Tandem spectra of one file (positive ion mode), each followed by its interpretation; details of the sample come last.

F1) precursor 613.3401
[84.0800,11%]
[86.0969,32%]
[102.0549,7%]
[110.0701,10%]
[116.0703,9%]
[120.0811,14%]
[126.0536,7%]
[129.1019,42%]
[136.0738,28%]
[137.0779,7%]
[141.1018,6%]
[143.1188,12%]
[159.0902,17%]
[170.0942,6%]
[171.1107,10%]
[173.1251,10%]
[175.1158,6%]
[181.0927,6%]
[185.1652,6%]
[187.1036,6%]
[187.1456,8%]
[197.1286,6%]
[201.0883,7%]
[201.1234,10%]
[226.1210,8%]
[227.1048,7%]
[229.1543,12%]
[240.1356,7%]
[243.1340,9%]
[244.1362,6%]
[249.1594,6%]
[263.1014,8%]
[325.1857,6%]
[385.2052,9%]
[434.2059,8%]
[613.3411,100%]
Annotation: By mass alone: 141.1018 C7H13N2O+, 129.1019 C6H13N2O+, 116.0703 C5H10NO2+, 102.0549 C4H8NO2+, 84.0800 C5H10N+. Retention 208 s.

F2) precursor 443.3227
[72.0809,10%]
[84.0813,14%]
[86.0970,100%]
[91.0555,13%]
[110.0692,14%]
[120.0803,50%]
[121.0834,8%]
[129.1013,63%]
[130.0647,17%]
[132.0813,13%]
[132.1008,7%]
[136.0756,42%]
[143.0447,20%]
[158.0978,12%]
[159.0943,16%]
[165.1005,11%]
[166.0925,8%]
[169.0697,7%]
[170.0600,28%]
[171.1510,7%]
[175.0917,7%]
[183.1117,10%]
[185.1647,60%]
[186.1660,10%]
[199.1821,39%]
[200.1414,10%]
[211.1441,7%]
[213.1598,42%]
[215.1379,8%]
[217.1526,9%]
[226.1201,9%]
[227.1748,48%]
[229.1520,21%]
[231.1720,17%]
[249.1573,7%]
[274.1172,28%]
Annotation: C22H43N4O5+; most likely C22H42N4O5 as [M+H]+. No structure assigned. Confidence 0.85. Retention 209 s.
Fragment ions: m/z 72.0809 C4H10N+; m/z 84.0813 C5H10N+; m/z 86.0970 C5H12N+; m/z 129.1013 C6H13N2O+; m/z 130.0647 C9H8N+; m/z 132.1008 C6H14NO2+; m/z 136.0756 C8H10NO+; m/z 143.0447 C5H7N2O3+; m/z 170.0600 C11H8NO+; m/z 183.1117 C9H15N2O2+; m/z 185.1647 C10H21N2O+; m/z 211.1441 C11H19N2O2+; m/z 213.1598 C11H21N2O2+; m/z 215.1379 C10H19N2O3+; m/z 227.1748 C12H23N2O2+; m/z 231.1720 C14H21N3+•

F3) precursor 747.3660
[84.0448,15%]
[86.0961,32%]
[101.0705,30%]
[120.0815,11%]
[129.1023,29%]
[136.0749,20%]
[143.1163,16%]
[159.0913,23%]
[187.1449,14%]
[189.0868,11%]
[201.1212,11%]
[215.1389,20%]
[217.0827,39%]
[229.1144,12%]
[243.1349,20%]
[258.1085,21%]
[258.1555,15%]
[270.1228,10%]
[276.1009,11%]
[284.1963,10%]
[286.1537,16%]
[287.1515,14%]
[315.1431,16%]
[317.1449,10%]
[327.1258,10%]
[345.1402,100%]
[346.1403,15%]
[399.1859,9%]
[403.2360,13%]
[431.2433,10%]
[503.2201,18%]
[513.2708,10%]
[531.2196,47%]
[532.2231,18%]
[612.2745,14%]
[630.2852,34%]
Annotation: By mass alone: 159.0913 C10H11N2+, 129.1023 C6H13N2O+, 101.0705 C4H9N2O+, 86.0961 C5H12N+, 84.0448 C4H6NO+. Retention 209 s.

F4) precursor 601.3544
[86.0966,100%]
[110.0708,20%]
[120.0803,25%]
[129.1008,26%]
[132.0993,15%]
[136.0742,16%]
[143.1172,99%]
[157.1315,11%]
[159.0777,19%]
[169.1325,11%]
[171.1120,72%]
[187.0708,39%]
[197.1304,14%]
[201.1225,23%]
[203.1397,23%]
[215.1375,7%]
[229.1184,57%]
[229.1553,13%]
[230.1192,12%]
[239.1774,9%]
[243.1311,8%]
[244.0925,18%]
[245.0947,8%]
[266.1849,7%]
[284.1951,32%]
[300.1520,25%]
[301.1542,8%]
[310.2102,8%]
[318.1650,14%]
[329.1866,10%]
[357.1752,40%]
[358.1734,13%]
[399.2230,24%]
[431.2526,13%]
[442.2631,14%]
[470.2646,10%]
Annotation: C27H49N6O9+; most likely C27H48N6O9 as [M+H]+. No structure assigned. Confidence 0.73. Retention 217 s.
Fragment ions: m/z 86.0966 C5H12N+; m/z 110.0708 C5H8N3+; m/z 136.0742 C6H8N4+•; m/z 143.1172 C7H15N2O+; m/z 159.0777 C9H9N3+•; m/z 169.1325 C9H17N2O+; m/z 171.1120 C8H15N2O2+; m/z 187.0708 C7H11N2O4+; m/z 201.1225 C9H17N2O3+; m/z 215.1375 C10H19N2O3+; m/z 239.1774 C18H23+; m/z 244.0925 C9H14N3O5+; m/z 266.1849 C14H24N3O2+; m/z 284.1951 C14H26N3O3+; m/z 318.1650 C13H24N3O6+; m/z 329.1866 C22H23N3+•; m/z 357.1752 C15H25N4O6+; m/z 358.1734 C16H26N2O7+•; m/z 399.2230 C18H31N4O6+; m/z 431.2526 C24H35N2O5+; m/z 442.2631 C20H36N5O6+; m/z 470.2646 C26H36N3O5+

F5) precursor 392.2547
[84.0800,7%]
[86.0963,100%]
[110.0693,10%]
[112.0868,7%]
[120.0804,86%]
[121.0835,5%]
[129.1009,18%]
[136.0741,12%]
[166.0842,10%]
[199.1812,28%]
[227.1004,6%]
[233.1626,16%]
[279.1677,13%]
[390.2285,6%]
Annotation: By mass alone: 86.0963 C5H12N+, 84.0800 C5H10N+. Retention 219 s.

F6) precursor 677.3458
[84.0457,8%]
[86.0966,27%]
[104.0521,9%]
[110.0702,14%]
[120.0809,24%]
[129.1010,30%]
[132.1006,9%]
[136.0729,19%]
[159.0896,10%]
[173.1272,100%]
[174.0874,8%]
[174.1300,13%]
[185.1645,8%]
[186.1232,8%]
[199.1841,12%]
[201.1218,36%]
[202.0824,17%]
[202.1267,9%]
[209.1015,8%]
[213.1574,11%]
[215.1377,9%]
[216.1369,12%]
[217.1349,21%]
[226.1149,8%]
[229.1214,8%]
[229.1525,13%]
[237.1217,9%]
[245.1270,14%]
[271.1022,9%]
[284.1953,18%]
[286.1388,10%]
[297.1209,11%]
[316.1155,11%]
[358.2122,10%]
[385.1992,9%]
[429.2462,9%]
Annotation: By mass alone: 110.0702 C5H8N3+, 86.0966 C5H12N+. Retention 220 s.

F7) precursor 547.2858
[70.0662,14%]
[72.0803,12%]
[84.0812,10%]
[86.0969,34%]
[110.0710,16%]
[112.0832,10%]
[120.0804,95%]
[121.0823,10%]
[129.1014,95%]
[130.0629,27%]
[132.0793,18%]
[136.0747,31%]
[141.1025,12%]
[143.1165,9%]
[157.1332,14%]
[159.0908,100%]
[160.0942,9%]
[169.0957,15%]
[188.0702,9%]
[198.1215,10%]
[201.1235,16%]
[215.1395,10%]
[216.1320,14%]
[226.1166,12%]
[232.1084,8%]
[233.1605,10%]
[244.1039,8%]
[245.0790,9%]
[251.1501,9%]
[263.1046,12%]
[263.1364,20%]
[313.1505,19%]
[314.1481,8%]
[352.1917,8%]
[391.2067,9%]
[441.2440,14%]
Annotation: By mass alone: 159.0908 C10H11N2+, 157.1332 C8H17N2O+, 110.0710 C5H8N3+, 84.0812 C5H10N+, 72.0803 C4H10N+. Retention 220 s.

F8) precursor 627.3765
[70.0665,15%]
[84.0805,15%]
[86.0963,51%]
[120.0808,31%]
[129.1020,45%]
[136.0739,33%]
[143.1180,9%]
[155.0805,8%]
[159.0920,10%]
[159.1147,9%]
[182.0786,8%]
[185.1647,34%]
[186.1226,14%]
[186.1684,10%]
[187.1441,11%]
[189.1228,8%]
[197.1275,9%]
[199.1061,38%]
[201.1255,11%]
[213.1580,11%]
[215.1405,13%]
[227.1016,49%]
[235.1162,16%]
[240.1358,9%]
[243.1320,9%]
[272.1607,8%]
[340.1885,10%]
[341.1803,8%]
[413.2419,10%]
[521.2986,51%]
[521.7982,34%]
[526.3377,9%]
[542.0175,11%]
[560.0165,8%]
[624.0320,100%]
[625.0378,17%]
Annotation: By mass alone: 143.1180 C7H15N2O+, 129.1020 C6H13N2O+, 86.0963 C5H12N+, 84.0805 C5H10N+. Retention 222 s.

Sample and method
Source: Homo sapiens
MS platform: maXis
Preparation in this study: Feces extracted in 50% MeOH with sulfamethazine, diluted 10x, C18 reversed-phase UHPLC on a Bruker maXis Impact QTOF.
Sample metadata: clinical group: HIV infection with opioid and methamphetamine addiction; method: C18 RP-UHPLC, Bruker maXis Impact; treatment: with buffer; extract: 50% methanol; material: feces
Dataset: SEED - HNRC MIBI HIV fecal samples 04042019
